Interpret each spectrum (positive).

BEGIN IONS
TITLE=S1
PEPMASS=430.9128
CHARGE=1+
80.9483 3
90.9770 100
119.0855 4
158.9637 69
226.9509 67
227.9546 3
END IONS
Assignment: Reads as salt cluster ion (C6H6O12Na7+). Retention 8.3 min.

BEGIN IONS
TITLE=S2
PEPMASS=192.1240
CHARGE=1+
58.0658 34 C3H8N+
108.9043 23
109.0762 21 C6H9N2+
110.0715 32 C5H8N3+
123.9643 15
133.0647 23
135.0439 100
135.1165 22
149.0819 38 C7H9N4+
150.1023 18 C8H12N3+
151.0975 40 C7H11N4+
152.0815 19
176.0814 29
192.1240 93 C9H14N5+ precursor
END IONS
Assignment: Ion formula probably C9H14N5+. Retention 8.3 min.

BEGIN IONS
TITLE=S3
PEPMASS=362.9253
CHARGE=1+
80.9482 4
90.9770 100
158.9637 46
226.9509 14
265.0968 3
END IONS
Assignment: Reads as salt cluster ion (C5H5O10Na6+). Retention 8.3 min.

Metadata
Sample origin: Homo sapiens
MS platform: Q Exactive
This injection: material: blood plasma
Title: U19 ADNI Go Baseline Metabolomic Samples
Keywords: plasma
Repository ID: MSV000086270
